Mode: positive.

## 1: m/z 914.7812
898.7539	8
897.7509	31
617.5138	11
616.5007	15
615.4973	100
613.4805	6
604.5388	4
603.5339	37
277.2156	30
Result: Best ion formula, uncertain: C57H104NO7+.
Assigned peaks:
277.2156: C18H29O2+
603.5339: C39H71O4+
613.4805: C39H65O5+
615.4973: C39H67O5+
617.5138: C39H69O5+
897.7509: C57H101O7+ (NH3 lost)

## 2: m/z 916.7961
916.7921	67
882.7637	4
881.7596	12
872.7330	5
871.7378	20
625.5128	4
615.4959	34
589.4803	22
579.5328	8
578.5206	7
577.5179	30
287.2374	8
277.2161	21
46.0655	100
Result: Best ion formula, uncertain: C57H106NO7+.
Assigned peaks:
277.2161: C18H29O2+
287.2374: C20H31O+
577.5179: C37H69O4+
579.5328: C37H71O4+
589.4803: C37H65O5+
615.4959: C39H67O5+
871.7378: C55H99O7+ (C2H7N lost)
872.7330: C54H98NO7+ (C3H8 lost)
881.7596: C57H101O6+ (H2O + NH3 lost)
916.7921: C57H106NO7+ (precursor)

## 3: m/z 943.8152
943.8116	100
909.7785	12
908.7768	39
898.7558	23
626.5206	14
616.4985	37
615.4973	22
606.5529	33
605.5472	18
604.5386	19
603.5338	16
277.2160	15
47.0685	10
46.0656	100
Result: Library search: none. No confident formula. Mass differences fit H2O + NH3 to 908.7768, C2H7N to 898.7558. By mass alone: 46.0656 C2H8N+.

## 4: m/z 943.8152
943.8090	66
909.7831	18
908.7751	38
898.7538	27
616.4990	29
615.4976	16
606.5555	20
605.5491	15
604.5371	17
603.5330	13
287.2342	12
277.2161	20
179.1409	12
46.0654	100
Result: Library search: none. No confident formula. Mass differences fit H2O + NH3 to 908.7751, C2H7N to 898.7538. By mass alone: 46.0654 C2H8N+.

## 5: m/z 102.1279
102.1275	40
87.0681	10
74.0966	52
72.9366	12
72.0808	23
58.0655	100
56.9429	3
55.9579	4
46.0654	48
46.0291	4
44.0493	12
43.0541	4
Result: Likely Triethylamine, CCN(CC)CC (C6H15N, [M+H]+).
Assigned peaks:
44.0493: C2H6N+ (C4H10 lost)
46.0654: C2H8N+ (C4H8 lost)
58.0655: C3H8N+ (C3H8 lost)
72.0808: C4H10N+ (C2H6 lost)
74.0966: C4H12N+ (C2H4 lost)
102.1275: C6H16N+ (precursor)
Candidates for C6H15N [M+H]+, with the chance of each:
Triethylamine, CCN(CC)CC (80%)
none of these (20%)

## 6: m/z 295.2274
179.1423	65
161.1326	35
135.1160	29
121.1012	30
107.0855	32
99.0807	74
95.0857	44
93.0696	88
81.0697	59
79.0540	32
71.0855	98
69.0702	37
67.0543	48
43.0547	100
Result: Tentatively the lipid FA 18:3;O (C18H30O3, [M+H]+).
Assigned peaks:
43.0547: C3H7+
67.0543: C5H7+
69.0702: C5H9+
71.0855: C5H11+
79.0540: C6H7+
81.0697: C6H9+
93.0696: C7H9+
95.0857: C7H11+
99.0807: C6H11O+ (C12H20O2 lost)
107.0855: C8H11+ (C10H20O3 lost)
121.1012: C9H13+ (C9H18O3 lost)
135.1160: C10H15+ (C8H16O3 lost)
161.1326: C12H17+ (C6H14O3 lost)
179.1423: C12H19O+ (C6H12O2 lost)

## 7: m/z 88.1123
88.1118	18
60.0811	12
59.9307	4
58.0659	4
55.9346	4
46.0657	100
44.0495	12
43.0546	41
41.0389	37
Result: Likely formula C5H13N ([M+H]+, ion C5H14N+). Class: Organonitrogen compounds.
Assigned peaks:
41.0389: C3H5+ (C2H9N lost)
43.0546: C3H7+ (C2H7N lost)
44.0495: C2H6N+ (C3H8 lost)
46.0657: C2H8N+ (C3H6 lost)
58.0659: C3H8N+ (C2H6 lost)
60.0811: C3H10N+ (C2H4 lost)
88.1118: C5H14N+ (precursor)
Candidates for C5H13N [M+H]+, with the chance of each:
N-ethylpropan-1-amine, CCCNCC (16%)
N,N-dimethylpropan-1-amine, CCCN(C)C (8%)
N-ethylpropan-2-amine, CCNC(C)C (4%)
methanidyl-methyl-propan-2-ylazanium, [CH2-][NH+](C)C(C)C (3%)
none of these (69%)

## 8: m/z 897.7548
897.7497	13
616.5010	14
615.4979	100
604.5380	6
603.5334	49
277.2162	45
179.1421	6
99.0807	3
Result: Best ion formula, uncertain: C57H101O7+.
Assigned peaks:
179.1421: C12H19O+
277.2162: C18H29O2+
603.5334: C39H71O4+
615.4979: C39H67O5+
897.7497: C57H101O7+ (precursor)

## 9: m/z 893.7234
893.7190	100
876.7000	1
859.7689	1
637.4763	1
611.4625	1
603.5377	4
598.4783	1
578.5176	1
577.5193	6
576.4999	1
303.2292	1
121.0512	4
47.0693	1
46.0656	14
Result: Best ion formula, uncertain: C55H98NaO7+.

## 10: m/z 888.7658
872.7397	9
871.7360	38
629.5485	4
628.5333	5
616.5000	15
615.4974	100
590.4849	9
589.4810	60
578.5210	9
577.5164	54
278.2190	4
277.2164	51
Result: Likely formula C55H98O7 ([M+NH4]+, ion C55H102NO7+).
Assigned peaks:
277.2164: C18H29O2+
577.5164: C37H69O4+
589.4810: C37H65O5+
615.4974: C39H67O5+
629.5485: C41H73O4+
871.7360: C55H99O7+ (NH3 lost)

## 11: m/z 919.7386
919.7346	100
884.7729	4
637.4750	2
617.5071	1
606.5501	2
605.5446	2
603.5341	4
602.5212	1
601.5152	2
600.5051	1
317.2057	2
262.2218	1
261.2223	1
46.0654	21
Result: Best ion formula, uncertain: C57H100NaO7+.

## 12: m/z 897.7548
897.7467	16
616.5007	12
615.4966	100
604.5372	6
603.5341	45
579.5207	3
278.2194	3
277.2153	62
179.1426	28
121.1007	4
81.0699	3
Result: Best ion formula, uncertain: C57H101O7+.
Assigned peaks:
179.1426: C12H19O+
277.2153: C18H29O2+
603.5341: C39H71O4+
615.4966: C39H67O5+
897.7467: C57H101O7+ (precursor)

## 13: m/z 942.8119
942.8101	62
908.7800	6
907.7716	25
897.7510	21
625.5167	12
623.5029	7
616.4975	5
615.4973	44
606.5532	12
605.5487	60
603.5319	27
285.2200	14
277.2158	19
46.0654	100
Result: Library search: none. No confident formula. Mass differences fit H2O + NH3 to 907.7716, C2H7N to 897.7510. By mass alone: 46.0654 C2H8N+.

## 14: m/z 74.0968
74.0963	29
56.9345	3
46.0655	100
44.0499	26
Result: Composition C4H12N+; not identified further. Possibly formed in the source.
Assigned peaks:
44.0499: C2H6N+ (C2H6 lost)
46.0655: C2H8N+ (C2H4 lost)
74.0963: C4H12N+ (precursor)

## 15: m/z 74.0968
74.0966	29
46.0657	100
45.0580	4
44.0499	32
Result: Composition C4H12N+; not identified further. Possibly formed in the source.
Assigned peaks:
44.0499: C2H6N+ (C2H6 lost)
46.0657: C2H8N+ (C2H4 lost)
74.0966: C4H12N+ (precursor)

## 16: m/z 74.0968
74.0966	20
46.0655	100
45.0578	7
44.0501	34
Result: Composition C4H12N+; not identified further. Class: Organonitrogen compounds. This scan alone may not settle the call.
Assigned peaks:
44.0501: C2H6N+ (C2H6 lost)
46.0655: C2H8N+ (C2H4 lost)
74.0966: C4H12N+ (precursor)

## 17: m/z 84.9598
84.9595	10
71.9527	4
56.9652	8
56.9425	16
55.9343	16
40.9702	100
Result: Reads as inorganic or metal-containing ion.

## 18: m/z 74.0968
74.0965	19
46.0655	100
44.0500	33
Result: Composition C4H12N+; not identified further. Possibly formed in the source.
Assigned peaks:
44.0500: C2H6N+ (C2H6 lost)
46.0655: C2H8N+ (C2H4 lost)
74.0965: C4H12N+ (precursor)

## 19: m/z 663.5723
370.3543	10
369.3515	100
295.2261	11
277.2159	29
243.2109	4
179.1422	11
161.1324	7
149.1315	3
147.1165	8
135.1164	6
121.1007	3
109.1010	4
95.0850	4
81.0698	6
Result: Likely formula C45H74O3 ([M+H]+, ion C45H75O3+).
Assigned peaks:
81.0698: C6H9+
135.1164: C10H15+
147.1165: C11H15+
161.1324: C12H17+
179.1422: C12H19O+
243.2109: C18H27+
277.2159: C18H29O2+
295.2261: C18H31O3+
369.3515: C27H45+
Candidates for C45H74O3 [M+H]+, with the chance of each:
CCCCCc1oc(CCCCCCC(=O)OC2CCC3(C)C(=CCC4C3CCC3(C)C(C(C)CCCC(C)C)CCC43)C2)c(C)c1C (14%)
none of these (86%)

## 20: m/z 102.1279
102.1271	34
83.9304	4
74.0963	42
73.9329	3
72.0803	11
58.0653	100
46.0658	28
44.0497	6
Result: Likely Triethylamine, CCN(CC)CC (C6H15N, [M+H]+). Class: Organonitrogen compounds.
Assigned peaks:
44.0497: C2H6N+ (C4H10 lost)
46.0658: C2H8N+ (C4H8 lost)
58.0653: C3H8N+ (C3H8 lost)
72.0803: C4H10N+ (C2H6 lost)
74.0963: C4H12N+ (C2H4 lost)
102.1271: C6H16N+ (precursor)
Candidates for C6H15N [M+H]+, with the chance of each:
Triethylamine, CCN(CC)CC (80%)
none of these (20%)

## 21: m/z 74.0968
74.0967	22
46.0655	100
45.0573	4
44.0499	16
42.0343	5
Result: Composition C4H12N+; not identified further. Possibly formed in the source.
Assigned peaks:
44.0499: C2H6N+ (C2H6 lost)
46.0655: C2H8N+ (C2H4 lost)
74.0967: C4H12N+ (precursor)

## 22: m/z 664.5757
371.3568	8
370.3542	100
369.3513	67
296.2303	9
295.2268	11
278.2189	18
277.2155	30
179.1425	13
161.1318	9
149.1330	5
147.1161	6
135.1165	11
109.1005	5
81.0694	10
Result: Composition C45H75O3+; not identified further. The selected precursor is its M+1 isotope peak.

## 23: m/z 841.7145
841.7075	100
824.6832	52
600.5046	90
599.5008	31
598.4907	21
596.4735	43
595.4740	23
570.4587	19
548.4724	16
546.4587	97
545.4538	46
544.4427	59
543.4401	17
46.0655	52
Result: Best ion formula, uncertain: C53H94NO6+. The selected precursor is its M+1 isotope peak.

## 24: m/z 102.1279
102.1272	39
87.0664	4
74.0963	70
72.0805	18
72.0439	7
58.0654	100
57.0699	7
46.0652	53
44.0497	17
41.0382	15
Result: Likely Triethylamine, CCN(CC)CC (C6H15N, [M+H]+).
Assigned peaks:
41.0382: C3H5+ (C3H11N lost)
44.0497: C2H6N+ (C4H10 lost)
46.0652: C2H8N+ (C4H8 lost)
57.0699: C4H9+ (C2H7N lost)
58.0654: C3H8N+ (C3H8 lost)
72.0805: C4H10N+ (C2H6 lost)
74.0963: C4H12N+ (C2H4 lost)
102.1272: C6H16N+ (precursor)
Candidates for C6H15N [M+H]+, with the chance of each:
Triethylamine, CCN(CC)CC (80%)
none of these (20%)

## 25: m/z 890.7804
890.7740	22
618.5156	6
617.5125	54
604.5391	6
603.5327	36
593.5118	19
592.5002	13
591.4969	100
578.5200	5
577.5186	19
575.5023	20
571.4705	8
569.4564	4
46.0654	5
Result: Best ion formula, uncertain: C55H104NO7+.
Assigned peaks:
575.5023: C37H67O4+
577.5186: C37H69O4+
591.4969: C37H67O5+
593.5118: C37H69O5+
603.5327: C39H71O4+
617.5125: C39H69O5+
890.7740: C55H104NO7+ (precursor)

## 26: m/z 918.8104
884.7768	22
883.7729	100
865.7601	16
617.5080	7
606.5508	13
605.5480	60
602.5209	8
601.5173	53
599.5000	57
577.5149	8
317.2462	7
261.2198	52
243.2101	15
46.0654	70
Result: Best ion formula, uncertain: C57H108NO7+. Class: Glycerolipids.
Assigned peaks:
243.2101: C18H27+
317.2462: C21H33O2+
601.5173: C39H69O4+
605.5480: C39H73O4+
865.7601: C57H101O5+ (2 H2O + NH3 lost)
883.7729: C57H103O6+ (H2O + NH3 lost)

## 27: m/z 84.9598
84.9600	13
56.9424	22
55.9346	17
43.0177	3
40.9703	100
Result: Reads as inorganic or metal-containing ion.

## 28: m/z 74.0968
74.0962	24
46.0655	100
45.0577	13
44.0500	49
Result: Composition C4H12N+; not identified further. Possibly formed in the source.
Assigned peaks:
44.0500: C2H6N+ (C2H6 lost)
46.0655: C2H8N+ (C2H4 lost)
74.0962: C4H12N+ (precursor)

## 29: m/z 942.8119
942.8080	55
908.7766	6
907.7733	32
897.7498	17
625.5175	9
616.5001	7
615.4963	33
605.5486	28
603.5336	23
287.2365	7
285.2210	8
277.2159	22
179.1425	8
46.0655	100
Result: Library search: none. No confident formula. Mass differences fit H2O + NH3 to 907.7733, C2H7N to 897.7498. By mass alone: 46.0655 C2H8N+.

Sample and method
Sample origin: Homo sapiens
MS platform: 6545 Q-TOF LC/MS
Dose: 10 uL injection
Study: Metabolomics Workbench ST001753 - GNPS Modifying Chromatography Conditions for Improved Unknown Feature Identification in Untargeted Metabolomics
